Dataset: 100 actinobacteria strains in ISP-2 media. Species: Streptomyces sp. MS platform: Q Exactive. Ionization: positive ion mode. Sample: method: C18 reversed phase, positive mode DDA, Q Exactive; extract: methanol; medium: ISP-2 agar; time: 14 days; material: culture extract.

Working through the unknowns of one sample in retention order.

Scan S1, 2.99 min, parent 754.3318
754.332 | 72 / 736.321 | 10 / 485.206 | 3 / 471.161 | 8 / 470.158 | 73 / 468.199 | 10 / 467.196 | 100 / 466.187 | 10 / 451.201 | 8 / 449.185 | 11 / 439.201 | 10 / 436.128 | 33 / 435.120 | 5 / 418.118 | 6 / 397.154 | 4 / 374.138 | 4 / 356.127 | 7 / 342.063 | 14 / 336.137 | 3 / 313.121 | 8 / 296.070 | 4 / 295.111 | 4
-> Losses from the precursor: H2O to 736.321. Ranked ion formulas (unconfirmed): C36H52NO16+ (100% of fragment height); C42H48N3O10+ (100% of fragment height).

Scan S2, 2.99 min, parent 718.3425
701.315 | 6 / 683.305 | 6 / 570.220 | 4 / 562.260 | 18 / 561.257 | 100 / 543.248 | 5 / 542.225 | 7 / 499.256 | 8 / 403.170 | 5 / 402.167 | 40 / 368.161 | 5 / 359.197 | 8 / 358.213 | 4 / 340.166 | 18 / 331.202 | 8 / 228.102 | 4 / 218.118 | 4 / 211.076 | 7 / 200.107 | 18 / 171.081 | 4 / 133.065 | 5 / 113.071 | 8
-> Fragments with one fitting formula: 113.071 C5H9N2O+. Ranked ion formulas (unconfirmed): C29H56N3O15S+ (100% of fragment height).

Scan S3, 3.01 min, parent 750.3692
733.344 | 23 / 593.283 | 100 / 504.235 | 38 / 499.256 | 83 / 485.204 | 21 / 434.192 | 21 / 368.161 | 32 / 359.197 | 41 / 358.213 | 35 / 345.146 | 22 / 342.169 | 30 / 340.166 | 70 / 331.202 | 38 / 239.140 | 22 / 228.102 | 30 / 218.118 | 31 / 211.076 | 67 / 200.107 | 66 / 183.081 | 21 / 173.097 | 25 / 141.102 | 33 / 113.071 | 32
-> Losses from the precursor: NH3 to 733.344. Fragments with one fitting formula: 141.102 C7H13N2O+, 113.071 C5H9N2O+. Ranked ion formulas (unconfirmed): C37H53N5NaO10+ (100% of fragment height).

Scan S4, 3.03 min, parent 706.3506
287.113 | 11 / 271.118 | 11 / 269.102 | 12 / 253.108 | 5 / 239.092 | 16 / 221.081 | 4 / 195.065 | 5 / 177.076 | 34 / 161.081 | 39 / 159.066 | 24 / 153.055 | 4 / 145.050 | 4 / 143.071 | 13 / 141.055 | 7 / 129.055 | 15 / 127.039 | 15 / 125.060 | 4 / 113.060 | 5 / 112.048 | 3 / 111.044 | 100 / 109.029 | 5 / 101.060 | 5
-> Fragments with one fitting formula: 143.071 C7H11O3+, 141.055 C7H9O3+, 129.055 C6H9O3+, 127.039 C6H7O3+, 111.044 C6H7O2+. Ranked ion formulas (unconfirmed): C29H56NO18+ (100% of fragment height).

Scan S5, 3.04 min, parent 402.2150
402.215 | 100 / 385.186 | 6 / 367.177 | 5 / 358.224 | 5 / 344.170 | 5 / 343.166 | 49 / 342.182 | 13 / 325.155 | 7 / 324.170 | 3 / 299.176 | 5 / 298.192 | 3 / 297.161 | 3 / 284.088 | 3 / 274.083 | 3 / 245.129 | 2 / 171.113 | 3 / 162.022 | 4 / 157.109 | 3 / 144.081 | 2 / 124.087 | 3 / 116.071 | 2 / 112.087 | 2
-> Losses from the precursor: H2O + NH3 to 367.177. Likely formula C20H27N5O4 ([M+H]+, ion C20H28N5O4+). Estimated probability 0.83.

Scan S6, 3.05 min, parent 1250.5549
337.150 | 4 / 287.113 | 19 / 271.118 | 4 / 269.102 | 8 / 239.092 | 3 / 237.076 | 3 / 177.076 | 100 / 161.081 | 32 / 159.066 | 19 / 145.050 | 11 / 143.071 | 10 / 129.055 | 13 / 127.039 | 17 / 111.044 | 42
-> Fragments with one fitting formula: 143.071 C7H11O3+, 129.055 C6H9O3+, 127.039 C6H7O3+, 111.044 C6H7O2+.

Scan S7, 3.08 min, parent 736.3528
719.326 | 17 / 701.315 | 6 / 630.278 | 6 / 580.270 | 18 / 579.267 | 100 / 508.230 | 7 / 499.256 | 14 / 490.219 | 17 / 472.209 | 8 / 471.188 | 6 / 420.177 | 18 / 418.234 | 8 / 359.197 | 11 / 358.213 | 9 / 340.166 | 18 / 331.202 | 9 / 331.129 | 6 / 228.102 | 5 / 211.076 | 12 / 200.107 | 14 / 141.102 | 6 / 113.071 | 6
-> Losses from the precursor: NH3 to 719.326. Fragments with one fitting formula: 141.102 C7H13N2O+, 113.071 C5H9N2O+.

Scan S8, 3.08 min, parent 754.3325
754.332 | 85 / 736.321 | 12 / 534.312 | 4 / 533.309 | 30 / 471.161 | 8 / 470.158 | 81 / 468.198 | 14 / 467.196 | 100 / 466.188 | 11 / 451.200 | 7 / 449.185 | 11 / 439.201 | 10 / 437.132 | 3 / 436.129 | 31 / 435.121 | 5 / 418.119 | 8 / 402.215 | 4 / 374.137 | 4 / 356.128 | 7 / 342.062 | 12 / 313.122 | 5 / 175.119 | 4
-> Losses from the precursor: H2O to 736.321. Ranked ion formulas (unconfirmed): C42H48N3O10+ (100% of fragment height).

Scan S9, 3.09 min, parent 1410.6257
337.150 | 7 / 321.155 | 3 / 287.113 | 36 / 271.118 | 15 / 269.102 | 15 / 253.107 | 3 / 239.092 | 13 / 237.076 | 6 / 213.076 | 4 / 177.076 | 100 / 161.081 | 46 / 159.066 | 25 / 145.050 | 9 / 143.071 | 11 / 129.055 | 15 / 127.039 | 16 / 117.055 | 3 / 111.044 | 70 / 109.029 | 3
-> Fragments with one fitting formula: 143.071 C7H11O3+, 129.055 C6H9O3+, 127.039 C6H7O3+, 111.044 C6H7O2+.

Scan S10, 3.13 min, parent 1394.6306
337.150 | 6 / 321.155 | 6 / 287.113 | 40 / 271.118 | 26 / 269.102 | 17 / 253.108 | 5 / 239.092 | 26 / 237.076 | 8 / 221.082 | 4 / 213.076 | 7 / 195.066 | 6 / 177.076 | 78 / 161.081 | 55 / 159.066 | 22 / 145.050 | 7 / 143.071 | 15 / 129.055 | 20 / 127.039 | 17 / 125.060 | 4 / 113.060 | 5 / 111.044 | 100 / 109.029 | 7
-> Fragments with one fitting formula: 143.071 C7H11O3+, 129.055 C6H9O3+, 127.039 C6H7O3+, 111.044 C6H7O2+, 109.029 C6H5O2+.

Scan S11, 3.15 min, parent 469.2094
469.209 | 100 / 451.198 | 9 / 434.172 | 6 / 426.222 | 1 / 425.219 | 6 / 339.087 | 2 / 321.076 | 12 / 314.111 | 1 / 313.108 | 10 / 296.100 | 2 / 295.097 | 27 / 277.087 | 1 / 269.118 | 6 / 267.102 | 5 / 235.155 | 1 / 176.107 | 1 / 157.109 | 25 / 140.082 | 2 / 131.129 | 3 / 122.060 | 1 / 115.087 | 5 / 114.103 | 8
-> Losses from the precursor: H2O to 451.198, H2O + NH3 to 434.172, CO2 to 425.219. Main product ions: 451.198 C24H27N4O5+, 321.076 C19H13O5+, 313.108 C18H17O5+, 295.097 C18H15O4+, 157.109 C6H13N4O+, 114.103 C5H12N3+. Likely formula C24H28N4O6 ([M+H]+, ion C24H29N4O6+). Estimated probability 0.86.

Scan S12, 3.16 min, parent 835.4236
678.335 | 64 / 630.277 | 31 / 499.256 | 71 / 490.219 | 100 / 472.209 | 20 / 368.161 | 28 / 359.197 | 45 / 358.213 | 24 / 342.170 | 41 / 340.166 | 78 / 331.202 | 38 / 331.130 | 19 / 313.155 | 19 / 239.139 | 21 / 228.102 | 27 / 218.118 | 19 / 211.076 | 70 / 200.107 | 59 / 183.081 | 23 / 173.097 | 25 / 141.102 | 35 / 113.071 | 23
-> Fragments with one fitting formula: 141.102 C7H13N2O+, 113.071 C5H9N2O+.

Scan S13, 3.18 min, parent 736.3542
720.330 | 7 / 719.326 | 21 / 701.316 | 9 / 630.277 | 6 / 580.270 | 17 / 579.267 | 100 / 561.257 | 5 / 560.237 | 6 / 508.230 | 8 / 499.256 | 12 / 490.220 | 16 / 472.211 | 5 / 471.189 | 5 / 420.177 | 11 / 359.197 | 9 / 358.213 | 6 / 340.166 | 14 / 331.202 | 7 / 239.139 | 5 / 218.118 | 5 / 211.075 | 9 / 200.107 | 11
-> Losses from the precursor: NH3 to 719.326.

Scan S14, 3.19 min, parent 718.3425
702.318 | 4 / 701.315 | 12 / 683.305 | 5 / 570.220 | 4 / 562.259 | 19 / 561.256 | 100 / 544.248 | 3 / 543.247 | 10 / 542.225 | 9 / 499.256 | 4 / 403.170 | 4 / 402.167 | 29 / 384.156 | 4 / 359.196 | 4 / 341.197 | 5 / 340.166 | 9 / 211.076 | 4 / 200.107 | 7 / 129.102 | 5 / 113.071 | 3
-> Losses from the precursor: NH3 to 701.315. Fragments with one fitting formula: 129.102 C6H13N2O+. Ranked ion formulas (unconfirmed): C39H52N5O4S2+ (100% of fragment height).

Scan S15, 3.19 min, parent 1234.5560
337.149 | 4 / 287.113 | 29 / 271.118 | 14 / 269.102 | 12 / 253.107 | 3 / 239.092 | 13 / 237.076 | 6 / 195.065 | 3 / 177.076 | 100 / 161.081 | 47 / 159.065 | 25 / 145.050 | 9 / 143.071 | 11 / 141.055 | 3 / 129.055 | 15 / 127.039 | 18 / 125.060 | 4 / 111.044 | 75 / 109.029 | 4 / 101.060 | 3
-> Fragments with one fitting formula: 143.071 C7H11O3+, 129.055 C6H9O3+, 127.039 C6H7O3+, 111.044 C6H7O2+.

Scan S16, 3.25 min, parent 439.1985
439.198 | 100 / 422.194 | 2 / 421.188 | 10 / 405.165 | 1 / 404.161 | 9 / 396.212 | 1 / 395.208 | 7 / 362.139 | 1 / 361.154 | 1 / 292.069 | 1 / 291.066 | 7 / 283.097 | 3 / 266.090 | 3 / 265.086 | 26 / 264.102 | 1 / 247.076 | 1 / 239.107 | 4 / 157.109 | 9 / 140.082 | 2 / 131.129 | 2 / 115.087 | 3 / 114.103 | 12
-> Losses from the precursor: H2O to 421.188, H2O + NH3 to 404.161, CO2 to 395.208. Likely formula C23H26N4O5 ([M+H]+, ion C23H27N4O5+). Estimated probability 0.82.
Candidates for C23H26N4O5 [M+H]+, with the chance of each: NC(N)=NCCCCNC(=O)C=Cc1ccc2c(c1)C(C(=O)O)C(c1ccc(O)cc1)O2, p=9%; NC(N)=NCCCCNC(=O)C1c2cc(C=CC(=O)O)ccc2OC1c1ccc(O)cc1, p=9%; N=C(N)NCCCCNC(=O)C1C(=Cc2ccc(O)cc2)C(=O)OC1c1ccc(O)cc1 (in silico), p=3%; something else, p=79%

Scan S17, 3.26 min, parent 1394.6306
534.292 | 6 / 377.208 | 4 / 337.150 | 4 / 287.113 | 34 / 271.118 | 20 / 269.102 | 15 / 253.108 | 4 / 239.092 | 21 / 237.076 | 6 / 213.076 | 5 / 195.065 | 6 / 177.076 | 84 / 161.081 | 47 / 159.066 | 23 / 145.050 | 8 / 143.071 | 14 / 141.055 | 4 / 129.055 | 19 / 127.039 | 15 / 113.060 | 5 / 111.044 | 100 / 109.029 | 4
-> Fragments with one fitting formula: 143.071 C7H11O3+, 129.055 C6H9O3+, 127.039 C6H7O3+, 111.044 C6H7O2+.

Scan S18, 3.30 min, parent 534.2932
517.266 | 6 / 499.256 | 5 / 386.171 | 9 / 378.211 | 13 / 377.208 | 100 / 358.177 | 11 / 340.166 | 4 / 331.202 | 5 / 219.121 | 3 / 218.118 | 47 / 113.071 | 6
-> Likely formula C26H39N5O7 ([M+H]+, ion C26H40N5O7+). Class: Carboxylic acids and derivatives. Estimated probability 0.86.

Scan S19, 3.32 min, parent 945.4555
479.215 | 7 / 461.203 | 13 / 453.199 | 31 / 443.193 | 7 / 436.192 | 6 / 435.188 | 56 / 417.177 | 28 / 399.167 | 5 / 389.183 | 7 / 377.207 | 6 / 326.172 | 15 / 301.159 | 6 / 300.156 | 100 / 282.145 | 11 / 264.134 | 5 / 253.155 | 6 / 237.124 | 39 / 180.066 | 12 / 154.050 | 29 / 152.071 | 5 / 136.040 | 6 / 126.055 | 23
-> Fragments with one fitting formula: 154.050 C7H8NO3+, 126.055 C6H8NO2+.

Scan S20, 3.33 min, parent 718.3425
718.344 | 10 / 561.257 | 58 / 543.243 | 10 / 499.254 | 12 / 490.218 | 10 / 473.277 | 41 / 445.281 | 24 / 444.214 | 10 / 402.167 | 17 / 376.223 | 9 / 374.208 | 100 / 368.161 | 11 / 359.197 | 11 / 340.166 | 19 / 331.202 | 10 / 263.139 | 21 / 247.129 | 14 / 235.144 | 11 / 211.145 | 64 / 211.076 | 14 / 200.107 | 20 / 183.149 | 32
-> Unknown.

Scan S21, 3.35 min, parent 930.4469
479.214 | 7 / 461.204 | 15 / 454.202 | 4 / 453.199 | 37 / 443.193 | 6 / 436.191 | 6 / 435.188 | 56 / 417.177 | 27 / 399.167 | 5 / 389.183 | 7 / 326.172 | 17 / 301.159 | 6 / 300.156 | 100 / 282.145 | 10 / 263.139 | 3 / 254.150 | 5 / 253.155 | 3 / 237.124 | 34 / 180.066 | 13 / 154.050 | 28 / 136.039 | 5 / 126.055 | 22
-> Fragments with one fitting formula: 154.050 C7H8NO3+, 126.055 C6H8NO2+.

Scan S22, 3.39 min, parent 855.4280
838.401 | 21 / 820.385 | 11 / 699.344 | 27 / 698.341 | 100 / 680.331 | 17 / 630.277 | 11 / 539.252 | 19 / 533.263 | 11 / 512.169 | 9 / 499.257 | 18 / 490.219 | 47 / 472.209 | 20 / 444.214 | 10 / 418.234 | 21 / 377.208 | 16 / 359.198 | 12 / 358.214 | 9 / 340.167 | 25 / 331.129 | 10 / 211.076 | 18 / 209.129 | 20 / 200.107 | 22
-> Losses from the precursor: NH3 to 838.401.
